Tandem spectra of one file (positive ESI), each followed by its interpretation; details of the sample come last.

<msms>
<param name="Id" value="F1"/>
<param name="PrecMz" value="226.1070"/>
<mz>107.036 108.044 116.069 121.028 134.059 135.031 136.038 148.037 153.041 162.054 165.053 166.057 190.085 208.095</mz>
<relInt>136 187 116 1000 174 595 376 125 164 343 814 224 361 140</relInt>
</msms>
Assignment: Likely formula C11H15NO4 ([M+H]+, ion C11H16NO4+). Elutes at 48 s.
Peak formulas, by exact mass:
107.036: C6H5NO+•
108.044: C6H6NO+ (loss of C5H10O3)
121.028: C7H5O2+ (loss of C4H11NO2)
134.059: C8H8NO+ (loss of C3H8O3)
135.031: C7H5NO2+•
136.038: C7H6NO2+ (loss of C4H10O2)
153.041: C7H7NO3+•
162.054: C9H8NO2+ (loss of C2H8O2)
165.053: C9H9O3+ (loss of C2H7NO)
190.085: C11H12NO2+ (loss of 2 H2O)
208.095: C11H14NO3+ (loss of H2O)

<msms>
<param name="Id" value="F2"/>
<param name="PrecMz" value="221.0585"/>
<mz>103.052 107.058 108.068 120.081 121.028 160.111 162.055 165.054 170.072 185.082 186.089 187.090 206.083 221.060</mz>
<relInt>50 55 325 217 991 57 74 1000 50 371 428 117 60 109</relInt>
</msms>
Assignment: Likely formula C10H9ClN4 ([M+H]+, ion C10H10ClN4+). This scan alone may not settle the call. Elutes at 46 s.
Peak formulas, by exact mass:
108.068: C6H8N2+•
120.081: C8H10N+ (loss of C2ClN3)
185.082: C10H9N4+ (loss of HCl)
186.089: C10H10N4+•
221.060: precursor

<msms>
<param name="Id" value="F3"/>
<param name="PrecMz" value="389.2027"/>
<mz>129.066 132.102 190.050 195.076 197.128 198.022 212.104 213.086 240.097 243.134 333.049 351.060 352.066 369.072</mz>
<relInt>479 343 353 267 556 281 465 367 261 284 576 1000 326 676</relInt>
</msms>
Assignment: Likely formula C16H28N4O7 ([M+H]+, ion C16H29N4O7+). This scan alone may not settle the call. Elutes at 58 s.
Peak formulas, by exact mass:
129.066: C5H9N2O2+
132.102: C6H14NO2+
190.050: C10H8NO3+ (loss of C6H21N3O4)
195.076: C9H11N2O3+ (loss of C7H18N2O4)
197.128: C10H17N2O2+ (loss of C6H12N2O5)
213.086: C9H13N2O4+ (loss of C7H16N2O3)
240.097: C10H14N3O4+ (loss of C6H15NO3)
243.134: C11H19N2O4+ (loss of C5H10N2O3)

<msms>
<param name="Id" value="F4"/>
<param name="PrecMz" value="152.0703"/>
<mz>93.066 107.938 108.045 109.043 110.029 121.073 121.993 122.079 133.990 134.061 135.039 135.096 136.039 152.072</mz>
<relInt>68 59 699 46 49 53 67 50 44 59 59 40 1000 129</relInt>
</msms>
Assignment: Likely formula C8H9NO2 ([M+H]+, ion C8H10NO2+). This scan alone may not settle the call. Elutes at 58 s.
Peak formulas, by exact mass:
108.045: C6H6NO+ (loss of C2H4O)
136.039: C7H6NO2+ (loss of CH4)
Structure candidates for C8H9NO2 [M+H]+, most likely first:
CCC1=CC(=NO)C=CC1=O 0.19
3-ethyl-5-hydroxypyridine-2-carbaldehyde, CCc1cc(O)cnc1C=O 0.06
not listed 0.75

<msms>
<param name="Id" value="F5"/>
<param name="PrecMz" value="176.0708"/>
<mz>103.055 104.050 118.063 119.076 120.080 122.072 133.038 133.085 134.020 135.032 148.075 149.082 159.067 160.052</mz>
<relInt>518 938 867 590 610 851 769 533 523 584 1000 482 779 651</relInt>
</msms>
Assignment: Tentative composition C10H10NO2+. May be an in-source fragment. Much of the strong signal is not assigned to this ion. Elutes at 33 s.

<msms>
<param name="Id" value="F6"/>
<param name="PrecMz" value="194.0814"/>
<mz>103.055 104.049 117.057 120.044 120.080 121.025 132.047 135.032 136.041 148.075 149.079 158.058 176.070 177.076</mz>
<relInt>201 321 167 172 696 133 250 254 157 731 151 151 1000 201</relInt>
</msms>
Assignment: Likely formula C10H11NO3 ([M+H]+, ion C10H12NO3+). Elutes at 35 s.
Peak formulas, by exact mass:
104.049: C7H6N+ (loss of C3H6O3)
117.057: C8H7N+•
120.044: C7H6NO+ (loss of C3H6O2)
120.080: C8H10N+ (loss of C2H2O3)
135.032: C7H5NO2+•
148.075: C9H10NO+ (loss of CH2O2)
176.070: C10H10NO2+ (loss of H2O)

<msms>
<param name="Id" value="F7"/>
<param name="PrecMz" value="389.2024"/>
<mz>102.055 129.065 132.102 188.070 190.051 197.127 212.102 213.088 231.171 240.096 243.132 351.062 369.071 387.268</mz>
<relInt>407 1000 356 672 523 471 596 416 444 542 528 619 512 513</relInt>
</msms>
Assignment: Likely formula C16H28N4O7 ([M+H]+, ion C16H29N4O7+). This scan alone may not settle the call. Elutes at 57 s.
Peak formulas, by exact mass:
102.055: C4H8NO2+
129.065: C5H9N2O2+
132.102: C6H14NO2+
188.070: C11H10NO2+
197.127: C10H17N2O2+ (loss of C6H12N2O5)
212.102: C9H14N3O3+ (loss of C7H15NO4)
213.088: C12H11N3O+•
231.171: C14H21N3+•
240.096: C10H14N3O4+ (loss of C6H15NO3)
243.132: C11H19N2O4+ (loss of C5H10N2O3)

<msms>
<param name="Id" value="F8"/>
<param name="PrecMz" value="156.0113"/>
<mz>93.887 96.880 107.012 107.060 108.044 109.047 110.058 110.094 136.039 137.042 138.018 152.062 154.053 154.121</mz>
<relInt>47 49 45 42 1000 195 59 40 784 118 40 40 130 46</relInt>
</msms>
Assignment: Tentative composition C6H6NO2S+. This spectrum alone may not be enough to confirm it. Much of the strong signal is not assigned to this ion. Elutes at 39 s.

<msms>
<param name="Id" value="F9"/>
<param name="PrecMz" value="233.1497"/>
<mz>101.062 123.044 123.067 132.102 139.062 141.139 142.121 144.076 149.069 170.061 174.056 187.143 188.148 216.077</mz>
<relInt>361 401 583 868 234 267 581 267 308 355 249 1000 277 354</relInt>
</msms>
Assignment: Likely formula C10H20N2O4 ([M+H]+, ion C10H21N2O4+). Elutes at 36 s.

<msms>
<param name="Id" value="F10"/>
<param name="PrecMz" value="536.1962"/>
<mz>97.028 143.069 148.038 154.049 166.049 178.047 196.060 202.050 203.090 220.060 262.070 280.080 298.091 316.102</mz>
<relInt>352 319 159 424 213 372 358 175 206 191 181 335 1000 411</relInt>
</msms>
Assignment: Likely formula C22H33NO14 ([M+H]+, ion C22H34NO14+). Elutes at 52 s.
Peak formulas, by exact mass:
97.028: C5H5O2+
143.069: C7H11O3+
148.038: C8H6NO2+
154.049: C7H8NO3+
166.049: C8H8NO3+
196.060: C9H10NO4+
202.050: C11H8NO3+
203.090: C9H15O5+
220.060: C11H10NO4+
262.070: C13H12NO5+
280.080: C13H14NO6+
298.091: C13H16NO7+
316.102: C13H18NO8+

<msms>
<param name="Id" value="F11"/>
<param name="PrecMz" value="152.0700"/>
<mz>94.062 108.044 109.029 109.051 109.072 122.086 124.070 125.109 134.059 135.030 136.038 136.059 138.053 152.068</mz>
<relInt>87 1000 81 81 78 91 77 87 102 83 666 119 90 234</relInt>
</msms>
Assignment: Likely formula C8H9NO2 ([M+H]+, ion C8H10NO2+). This scan alone may not settle the call. Elutes at 59 s.
Peak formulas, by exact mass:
108.044: C6H6NO+ (loss of C2H4O)
109.029: C6H5O2+ (loss of C2H5N)
134.059: C8H8NO+ (loss of H2O)
136.038: C7H6NO2+ (loss of CH4)
152.068: precursor
Structure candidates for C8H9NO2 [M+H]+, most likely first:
CCC1=CC(=NO)C=CC1=O 0.19
3-ethyl-5-hydroxypyridine-2-carbaldehyde, CCc1cc(O)cnc1C=O 0.06
not listed 0.75

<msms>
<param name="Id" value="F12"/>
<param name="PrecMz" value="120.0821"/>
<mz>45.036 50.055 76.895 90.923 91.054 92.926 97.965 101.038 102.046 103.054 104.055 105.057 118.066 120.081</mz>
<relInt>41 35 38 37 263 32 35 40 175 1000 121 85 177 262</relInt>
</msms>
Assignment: Mass differences fit NH3 to 103.054. Small ions: 118.066 C8H8N+, 103.054 C8H7+, 91.054 C7H7+. Elutes at 32 s.

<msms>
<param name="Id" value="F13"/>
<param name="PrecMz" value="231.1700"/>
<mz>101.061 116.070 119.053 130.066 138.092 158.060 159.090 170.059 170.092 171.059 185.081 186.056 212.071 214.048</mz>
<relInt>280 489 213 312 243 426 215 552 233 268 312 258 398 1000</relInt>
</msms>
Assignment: Tentative composition C11H23N2O3+. This scan alone may not settle the call. Much of the strong signal is not assigned to this ion. Elutes at 45 s.

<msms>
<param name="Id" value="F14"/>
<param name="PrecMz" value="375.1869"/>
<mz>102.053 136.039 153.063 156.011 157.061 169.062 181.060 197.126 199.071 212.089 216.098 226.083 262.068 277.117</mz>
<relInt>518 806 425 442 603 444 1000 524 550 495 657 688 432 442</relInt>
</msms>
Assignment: Likely formula C15H26N4O7 ([M+H]+, ion C15H27N4O7+). This scan alone may not settle the call. Elutes at 52 s.
Peak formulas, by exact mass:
136.039: C7H6NO2+
157.061: C6H9N2O3+
169.062: C10H7N3+•
181.060: C8H9N2O3+ (loss of C7H18N2O4)
199.071: C8H11N2O4+ (loss of C7H16N2O3)
277.117: C14H17N2O4+ (loss of CH10N2O3)
Structure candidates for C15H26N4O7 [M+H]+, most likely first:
Asn-Glu-Leu, CC(C)CC(NC(=O)C(CCC(=O)O)NC(=O)C(N)CC(N)=O)C(=O)O 0.11
Asn-Glu-Ile, CCC(C)C(NC(=O)C(CCC(=O)O)NC(=O)C(N)CC(N)=O)C(=O)O 0.07
not listed 0.82

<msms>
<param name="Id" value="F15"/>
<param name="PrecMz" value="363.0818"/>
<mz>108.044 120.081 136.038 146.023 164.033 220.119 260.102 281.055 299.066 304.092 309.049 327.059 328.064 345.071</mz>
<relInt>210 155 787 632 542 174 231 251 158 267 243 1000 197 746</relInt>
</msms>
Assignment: Tentative composition C16H15N2O8+. Elutes at 49 s.
Peak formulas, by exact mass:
108.044: C6H6NO+
120.081: C8H10N+
136.038: C7H6NO2+
164.033: C8H6NO3+ (loss of C8H9NO5)
281.055: C15H9N2O4+ (loss of CH6O4)
299.066: C15H11N2O5+ (loss of CH2O2 + H2O)
309.049: C16H9N2O5+ (loss of 3 H2O)
327.059: C16H11N2O6+ (loss of 2 H2O)
345.071: C16H13N2O7+ (loss of H2O)

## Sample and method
Listed for the study as a whole: Homo sapiens, Rattus norvegicus
Instrument: maXis
Preparation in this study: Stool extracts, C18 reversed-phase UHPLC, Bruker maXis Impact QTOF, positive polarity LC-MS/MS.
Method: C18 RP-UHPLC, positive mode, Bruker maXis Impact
Material: stool
Study: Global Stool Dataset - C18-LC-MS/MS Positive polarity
Tags: Stool
Repository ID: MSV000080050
